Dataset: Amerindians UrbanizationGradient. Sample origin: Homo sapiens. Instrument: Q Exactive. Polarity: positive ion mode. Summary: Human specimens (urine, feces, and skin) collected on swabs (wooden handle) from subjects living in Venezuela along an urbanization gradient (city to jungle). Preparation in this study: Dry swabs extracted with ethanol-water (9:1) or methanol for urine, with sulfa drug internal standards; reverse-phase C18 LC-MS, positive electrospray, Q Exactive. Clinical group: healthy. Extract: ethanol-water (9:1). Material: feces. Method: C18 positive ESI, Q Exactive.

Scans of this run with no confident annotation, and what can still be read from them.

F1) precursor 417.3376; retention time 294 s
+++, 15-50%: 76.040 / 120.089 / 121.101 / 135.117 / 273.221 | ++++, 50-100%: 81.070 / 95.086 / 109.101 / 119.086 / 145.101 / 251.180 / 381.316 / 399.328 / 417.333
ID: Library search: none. No formula scored well. Mass differences fit H2O to 399.328, 2 H2O to 381.316. By mass alone: 145.101 C11H13+, 119.086 C9H11+, 109.101 C8H13+, 95.086 C7H11+, 81.070 C6H9+, 76.040 C2H6NO2+.

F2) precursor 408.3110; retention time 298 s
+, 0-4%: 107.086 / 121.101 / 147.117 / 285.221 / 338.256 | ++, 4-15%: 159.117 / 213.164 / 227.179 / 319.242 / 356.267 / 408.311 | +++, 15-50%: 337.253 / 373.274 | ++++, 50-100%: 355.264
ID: [M+NH4]+ of C24H38O4; a weak lead is 7alpha-hydroxy-3-oxo-5beta-cholan-24-oate, CC(CCC(=O)O)C1CCC2C3C(O)CC4CC(=O)CCC4(C)C3CCC12C or something close to it. Likely class: Steroids and steroid derivatives. Confidence 0.68.
Ranked candidates for C24H38O4 [M+NH4]+: Apocholic acid, CC(CCC(=O)O)C1CCC2=C3CCC4CC(O)CCC4(C)C3CC(O)C21C, p=0.30 | 7alpha-hydroxy-3-oxo-5beta-cholan-24-oate, CC(CCC(=O)O)C1CCC2C3C(O)CC4CC(=O)CCC4(C)C3CCC12C, p=0.12 | not listed, p=0.58
Peak assignments: 159.117 C12H15+ | 213.164 C16H21+ | 319.242 C24H31+ | 337.253 C24H33O+ | 355.264 C24H35O2+ | 373.274 C24H37O3+ | 408.311 precursor

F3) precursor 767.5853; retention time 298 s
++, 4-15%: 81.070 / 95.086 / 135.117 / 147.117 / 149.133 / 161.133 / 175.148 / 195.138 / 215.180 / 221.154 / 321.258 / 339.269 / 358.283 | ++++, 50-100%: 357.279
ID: [M+H]+ of C48H78O7; a weak lead is CC(CCC(=O)OC1CCC2(C)C(CCC3C2CC(O)C2(C)C(C(C)CCC(=O)O)CCC32)C1)C1CCC2C3CCC4CC(O)CCC4(C)C3CC(O)C12C or something close to it. Likely class: Steroids and steroid derivatives. Confidence 0.51.
Peak assignments: 81.070 C6H9+ | 95.086 C7H11+ | 147.117 C11H15+ | 149.133 C11H17+ | 161.133 C12H17+ | 175.148 C13H19+ | 195.138 C12H19O2+ | 215.180 C16H23+ | 221.154 C14H21O2+ | 321.258 C24H33+ | 339.269 C24H35O+ | 357.279 C24H37O2+

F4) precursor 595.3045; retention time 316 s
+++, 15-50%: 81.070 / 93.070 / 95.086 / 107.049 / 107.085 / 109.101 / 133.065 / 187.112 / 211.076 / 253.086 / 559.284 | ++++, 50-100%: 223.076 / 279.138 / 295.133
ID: Ion formula probably C38H43O6+. This scan alone may not settle the call. Confidence 0.71.
Peak assignments: 81.070 C6H9+ | 93.070 C7H9+ | 95.086 C7H11+ | 107.049 C7H7O+ | 107.085 C8H11+ | 109.101 C8H13+ | 133.065 C9H9O+ | 187.112 C13H15O+ | 211.076 C14H11O2+ | 223.076 C15H11O2+ | 253.086 C16H13O3+ | 279.138 C19H19O2+ | 295.133 C19H19O3+ | 559.284 C38H39O4+

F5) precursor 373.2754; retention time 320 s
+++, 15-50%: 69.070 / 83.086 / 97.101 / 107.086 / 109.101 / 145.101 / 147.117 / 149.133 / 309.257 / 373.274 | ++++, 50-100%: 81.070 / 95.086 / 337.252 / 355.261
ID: The ion is C24H37O3+. Likely class: Steroids and steroid derivatives. Confidence 0.93.
Peak assignments: 69.070 C5H9+ | 81.070 C6H9+ | 83.086 C6H11+ | 95.086 C7H11+ | 97.101 C7H13+ | 107.086 C8H11+ | 109.101 C8H13+ | 145.101 C11H13+ | 147.117 C11H15+ | 149.133 C11H17+ | 309.257 C23H33+ | 337.252 C24H33O+ | 373.274 precursor

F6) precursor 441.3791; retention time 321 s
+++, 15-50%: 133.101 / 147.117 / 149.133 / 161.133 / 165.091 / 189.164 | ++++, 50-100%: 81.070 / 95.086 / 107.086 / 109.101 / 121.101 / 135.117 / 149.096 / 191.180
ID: Likely CCCCCCCCCCCCCCCCCC(=O)NC(CCCN=C(N)N)C(=O)O or a close isomer (C24H48N4O3, [M+H]+). Likely class: Carboxylic acids and derivatives. This scan alone may not settle the call. Confidence 0.87.
Ranked candidates for C24H48N4O3 [M+H]+: CCCCCCCCCCCCCCCCCC(=O)NC(CCCN=C(N)N)C(=O)O, p=0.33 | not listed, p=0.67
Peak assignments: 81.070 C6H9+ | 95.086 C7H11+ | 107.086 C8H11+ | 109.101 C8H13+ | 147.117 C11H15+ | 149.096 C10H13O+ | 149.133 C11H17+ | 161.133 C12H17+ | 165.091 C10H13O2+ | 189.164 C14H21+ | 191.180 C14H23+

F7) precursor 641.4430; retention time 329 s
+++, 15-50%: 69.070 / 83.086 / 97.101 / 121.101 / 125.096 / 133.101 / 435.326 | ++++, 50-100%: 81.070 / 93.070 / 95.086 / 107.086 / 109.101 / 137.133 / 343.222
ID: Ion formula probably C39H61O7+. Another ion of the same compound would help confirm this. Confidence 0.85.
Peak assignments: 69.070 C5H9+ | 81.070 C6H9+ | 83.086 C6H11+ | 93.070 C7H9+ | 95.086 C7H11+ | 97.101 C7H13+ | 107.086 C8H11+ | 109.101 C8H13+ | 137.133 C10H17+ | 435.326 C30H43O2+

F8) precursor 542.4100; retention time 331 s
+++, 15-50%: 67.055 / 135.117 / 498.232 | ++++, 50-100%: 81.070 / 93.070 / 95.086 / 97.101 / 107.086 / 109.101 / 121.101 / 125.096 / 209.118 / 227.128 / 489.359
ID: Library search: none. No formula scored well. By mass alone: 109.101 C8H13+, 107.086 C8H11+, 97.101 C7H13+, 95.086 C7H11+, 93.070 C7H9+, 81.070 C6H9+, 67.055 C5H7+.

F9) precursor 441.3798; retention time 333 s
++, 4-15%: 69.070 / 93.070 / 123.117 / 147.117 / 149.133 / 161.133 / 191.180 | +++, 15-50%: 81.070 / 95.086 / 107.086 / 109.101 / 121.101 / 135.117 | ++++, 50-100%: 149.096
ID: Likely CCCCCCCCCCCCCCCCCC(=O)NC(CCCN=C(N)N)C(=O)O or a close isomer (C24H48N4O3, [M+H]+). Likely class: Carboxylic acids and derivatives. This scan alone may not settle the call. Confidence 0.87.
Ranked candidates for C24H48N4O3 [M+H]+: CCCCCCCCCCCCCCCCCC(=O)NC(CCCN=C(N)N)C(=O)O, p=0.33 | not listed, p=0.67
Peak assignments: 69.070 C5H9+ | 81.070 C6H9+ | 93.070 C7H9+ | 95.086 C7H11+ | 107.086 C8H11+ | 109.101 C8H13+ | 123.117 C9H15+ | 147.117 C11H15+ | 149.096 C10H13O+ | 149.133 C11H17+ | 161.133 C12H17+ | 191.180 C14H23+

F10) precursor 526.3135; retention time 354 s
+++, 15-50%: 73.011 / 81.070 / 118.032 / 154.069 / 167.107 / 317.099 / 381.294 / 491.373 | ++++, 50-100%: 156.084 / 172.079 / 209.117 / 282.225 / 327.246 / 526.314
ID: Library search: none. No formula scored well. By mass alone: 81.070 C6H9+.

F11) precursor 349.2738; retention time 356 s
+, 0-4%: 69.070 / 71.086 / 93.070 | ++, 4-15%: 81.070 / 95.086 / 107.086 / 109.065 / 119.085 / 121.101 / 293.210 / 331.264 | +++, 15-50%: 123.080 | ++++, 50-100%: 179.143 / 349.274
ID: [M+H]+ of C22H36O3; a weak lead is 12,15-Epoxy-13,14-dimethyleicosa-10,12,14-trienoic acid, CCCCCc1oc(C=CCCCCCCCCC(=O)O)c(C)c1C or something close to it. Likely class: Fatty Acyls. Confidence 0.54.
Ranked candidates for C22H36O3 [M+H]+: 12,15-Epoxy-13,14-dimethyleicosa-10,12,14-trienoic acid, CCCCCc1oc(C=CCCCCCCCCC(=O)O)c(C)c1C, p=0.54 | not listed, p=0.46
Peak assignments: 69.070 C5H9+ | 71.086 C5H11+ | 81.070 C6H9+ | 93.070 C7H9+ | 95.086 C7H11+ | 107.086 C8H11+ | 109.065 C7H9O+ | 119.085 C9H11+ | 123.080 C8H11O+ | 179.143 C12H19O+ | 293.210 C18H29O3+ | 331.264 C22H35O2+ | 349.274 precursor

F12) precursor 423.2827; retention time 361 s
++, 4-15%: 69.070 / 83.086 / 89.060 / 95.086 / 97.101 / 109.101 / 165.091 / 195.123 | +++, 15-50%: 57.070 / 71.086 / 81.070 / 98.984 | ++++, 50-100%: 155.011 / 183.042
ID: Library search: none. No formula scored well. By mass alone: 109.101 C8H13+, 97.101 C7H13+, 95.086 C7H11+, 89.060 C4H9O2+, 83.086 C6H11+, 81.070 C6H9+, 71.086 C5H11+, 69.070 C5H9+, 57.070 C4H9+.

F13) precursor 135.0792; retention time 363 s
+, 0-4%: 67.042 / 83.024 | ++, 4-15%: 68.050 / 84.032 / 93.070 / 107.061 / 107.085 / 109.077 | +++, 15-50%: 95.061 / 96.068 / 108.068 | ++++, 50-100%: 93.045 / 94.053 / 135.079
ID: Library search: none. No formula scored well. Mass differences fit HCN to 108.068, CO to 107.085. By mass alone: 107.085 C8H11+, 107.061 C6H7N2+, 95.061 C5H7N2+, 93.070 C7H9+, 93.045 C5H5N2+, 68.050 C4H6N+.

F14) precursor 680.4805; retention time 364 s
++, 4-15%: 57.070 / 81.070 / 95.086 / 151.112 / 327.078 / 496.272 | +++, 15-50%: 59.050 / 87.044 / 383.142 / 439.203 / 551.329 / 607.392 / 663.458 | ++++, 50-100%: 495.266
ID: [M+NH4]+ of C42H63O4P, probably Tris(2,4-di-tert-butylphenyl)phosphate, CC(C)(C)c1ccc(OP(=O)(Oc2ccc(C(C)(C)C)cc2C(C)(C)C)Oc2ccc(C(C)(C)C)cc2C(C)(C)C)c(C(C)(C)C)c1. Likely class: Organic phosphoric acids and derivatives. Confidence 0.80.
Ranked candidates for C42H63O4P [M+NH4]+: Tris(2,4-di-tert-butylphenyl)phosphate, CC(C)(C)c1ccc(OP(=O)(Oc2ccc(C(C)(C)C)cc2C(C)(C)C)Oc2ccc(C(C)(C)C)cc2C(C)(C)C)c(C(C)(C)C)c1, p=0.80 | not listed, p=0.20
Peak assignments: 57.070 C4H9+ | 59.050 C3H7O+ | 81.070 C6H9+ | 95.086 C7H11+ | 151.112 C10H15O+ | 327.078 C18H16O4P+ | 383.142 C22H24O4P+ | 439.203 C26H32O4P+ | 495.266 C30H40O4P+ | 551.329 C34H48O4P+ | 607.392 C38H56O4P+ | 663.458 C42H64O4P+

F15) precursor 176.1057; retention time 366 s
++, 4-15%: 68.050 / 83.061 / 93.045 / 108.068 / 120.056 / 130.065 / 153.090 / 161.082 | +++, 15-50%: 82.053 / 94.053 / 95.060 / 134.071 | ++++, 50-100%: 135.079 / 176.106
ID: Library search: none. No formula scored well. By mass alone: 130.065 C9H8N+, 68.050 C4H6N+.

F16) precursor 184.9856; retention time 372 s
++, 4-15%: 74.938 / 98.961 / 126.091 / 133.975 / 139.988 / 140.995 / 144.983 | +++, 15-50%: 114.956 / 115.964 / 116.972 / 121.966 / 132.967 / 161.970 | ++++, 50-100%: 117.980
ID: Reads as inorganic or metal-containing ion. Confidence 0.80.

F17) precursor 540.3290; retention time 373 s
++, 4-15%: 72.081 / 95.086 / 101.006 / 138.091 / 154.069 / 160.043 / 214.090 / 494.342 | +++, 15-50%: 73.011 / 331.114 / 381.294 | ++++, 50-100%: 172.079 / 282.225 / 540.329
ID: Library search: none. No formula scored well. By mass alone: 95.086 C7H11+, 72.081 C4H10N+.

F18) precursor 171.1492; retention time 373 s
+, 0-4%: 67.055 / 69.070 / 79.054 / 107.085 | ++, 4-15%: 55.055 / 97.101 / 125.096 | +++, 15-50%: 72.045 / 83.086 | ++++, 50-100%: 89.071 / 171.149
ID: Ion C9H19N2O+, likely [M+H]+ of C9H18N2O; structure open. Confidence 0.89.
Ranked candidates for C9H18N2O [M+H]+: 3-Cyclohexyl-1,1-dimethylurea, CN(C)C(=O)NC1CCCCC1, p=0.28 | not listed, p=0.72
Peak assignments: 55.055 C4H7+ | 72.045 C3H6NO+ | 83.086 C6H11+ | 89.071 C3H9N2O+ | 97.101 C7H13+ | 171.149 precursor

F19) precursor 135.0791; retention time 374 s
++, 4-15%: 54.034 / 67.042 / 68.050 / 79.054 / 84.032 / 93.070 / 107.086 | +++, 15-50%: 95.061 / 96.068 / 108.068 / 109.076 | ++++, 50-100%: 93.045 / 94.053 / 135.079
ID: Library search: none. No formula scored well. Mass differences fit HCN to 108.068. By mass alone: 107.086 C8H11+, 95.061 C5H7N2+, 93.070 C7H9+, 93.045 C5H5N2+, 79.054 C6H7+, 68.050 C4H6N+.

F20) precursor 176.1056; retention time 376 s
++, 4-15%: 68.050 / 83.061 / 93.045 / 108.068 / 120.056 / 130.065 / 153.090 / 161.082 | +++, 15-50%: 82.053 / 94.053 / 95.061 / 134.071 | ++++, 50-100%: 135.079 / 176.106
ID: Ion formula probably C11H14NO+. The call may need more than this one scan.

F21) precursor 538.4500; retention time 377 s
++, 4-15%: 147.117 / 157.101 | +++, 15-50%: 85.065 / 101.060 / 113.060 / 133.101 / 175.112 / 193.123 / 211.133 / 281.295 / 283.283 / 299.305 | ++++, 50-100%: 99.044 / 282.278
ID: Ion formula probably C32H60NO5+. This scan alone may not settle the call. Confidence 0.76.
Peak assignments: 85.065 C5H9O+ | 99.044 C5H7O2+ | 101.060 C5H9O2+ | 113.060 C6H9O2+ | 147.117 C11H15+ | 157.101 C12H13+ | 175.112 C12H15O+ | 193.123 C12H17O2+ | 211.133 C12H19O3+ | 282.278 C18H36NO+

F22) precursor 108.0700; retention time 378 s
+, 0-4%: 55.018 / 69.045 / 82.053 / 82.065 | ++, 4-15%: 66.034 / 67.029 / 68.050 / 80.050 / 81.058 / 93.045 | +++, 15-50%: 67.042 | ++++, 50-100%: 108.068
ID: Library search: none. No formula scored well. By mass alone: 93.045 C5H5N2+, 80.050 C5H6N+, 68.050 C4H6N+, 67.029 C3H3N2+, 66.034 C4H4N+.

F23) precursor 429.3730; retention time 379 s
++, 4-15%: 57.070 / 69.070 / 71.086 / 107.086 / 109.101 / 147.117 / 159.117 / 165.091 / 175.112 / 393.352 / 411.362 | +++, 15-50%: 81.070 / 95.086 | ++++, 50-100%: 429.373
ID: [M+H]+ of C29H48O2; a weak lead is CCC(CCC(C)C1CCC2C3C(=O)C=C4CC(O)CCC4(C)C3CCC12C)C(C)C or something close to it. Likely class: Steroids and steroid derivatives. Confidence 0.51.
Ranked candidates for C29H48O2 [M+H]+: CCC(CCC(C)C1CCC2C3C(=O)C=C4CC(O)CCC4(C)C3CCC12C)C(C)C, p=0.39 | Stigmastane-3,6-dione, CCC(CCC(C)C1CCC2C3CC(=O)C4CC(=O)CCC4(C)C3CCC12C)C(C)C, p=0.08 | CCC(CCC(C)C1CCC2C3C(C=O)=C4CC(O)CCC4(C)C3CCC12C)C(C)C, p=0.04 | CCC(CCC(C)C1CCC2C3C(=O)C(=O)C4CCCCC4(C)C3CCC12C)C(C)C, p=0.03 | not listed, p=0.46
Peak assignments: 57.070 C4H9+ | 69.070 C5H9+ | 71.086 C5H11+ | 81.070 C6H9+ | 95.086 C7H11+ | 107.086 C8H11+ | 109.101 C8H13+ | 147.117 C11H15+ | 159.117 C12H15+ | 165.091 C10H13O2+ | 175.112 C12H15O+ | 393.352 C29H45+ | 411.362 C29H47O+ | 429.373 precursor

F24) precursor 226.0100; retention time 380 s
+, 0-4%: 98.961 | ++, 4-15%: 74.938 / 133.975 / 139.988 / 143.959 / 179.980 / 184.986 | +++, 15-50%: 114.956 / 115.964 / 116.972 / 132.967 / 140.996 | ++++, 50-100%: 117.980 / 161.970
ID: Reads as inorganic or metal-containing ion. Confidence 0.80.

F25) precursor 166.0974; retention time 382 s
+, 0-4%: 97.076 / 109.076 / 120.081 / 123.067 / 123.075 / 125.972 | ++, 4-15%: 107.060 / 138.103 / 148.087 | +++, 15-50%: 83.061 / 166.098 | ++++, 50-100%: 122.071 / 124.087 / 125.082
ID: Ion C8H12N3O+, likely [M+H]+ of C8H11N3O; structure open. Confidence 0.88.
Ranked candidates for C8H11N3O [M+H]+: N-[(2-methylpyrimidin-4-yl)methyl]acetamide, CC(=O)NCc1ccnc(C)n1, p=0.05 | CC(=O)Cc1cnc(C)nc1N (in silico), p=0.05 | Cc1ncc(CCC=O)c(N)n1 (in silico), p=0.03 | not listed, p=0.87
Peak assignments: 83.061 C4H7N2+ | 107.060 C6H7N2+ | 122.071 C6H8N3+ | 124.087 C6H10N3+ | 138.103 C7H12N3+ | 148.087 C8H10N3+ | 166.098 precursor

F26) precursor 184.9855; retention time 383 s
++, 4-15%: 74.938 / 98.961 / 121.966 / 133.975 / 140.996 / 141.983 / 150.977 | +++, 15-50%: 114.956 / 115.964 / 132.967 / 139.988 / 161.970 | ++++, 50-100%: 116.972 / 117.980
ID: Reads as inorganic or metal-containing ion. Confidence 0.80.

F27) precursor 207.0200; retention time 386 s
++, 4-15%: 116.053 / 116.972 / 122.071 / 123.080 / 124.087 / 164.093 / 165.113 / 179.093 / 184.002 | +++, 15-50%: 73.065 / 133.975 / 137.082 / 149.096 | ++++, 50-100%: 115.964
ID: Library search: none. No formula scored well.

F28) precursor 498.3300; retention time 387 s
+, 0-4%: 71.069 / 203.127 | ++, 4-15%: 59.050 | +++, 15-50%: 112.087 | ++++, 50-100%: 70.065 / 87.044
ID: Ion formula probably C23H48NO10+. This scan alone may not settle the call. Confidence 0.71.
Peak assignments: 59.050 C3H7O+ | 87.044 C4H7O2+

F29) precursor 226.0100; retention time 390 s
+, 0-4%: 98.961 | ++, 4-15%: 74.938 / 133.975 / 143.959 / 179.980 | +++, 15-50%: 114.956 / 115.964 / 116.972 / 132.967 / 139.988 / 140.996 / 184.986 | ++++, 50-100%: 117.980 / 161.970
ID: Reads as inorganic or metal-containing ion. Confidence 0.80.
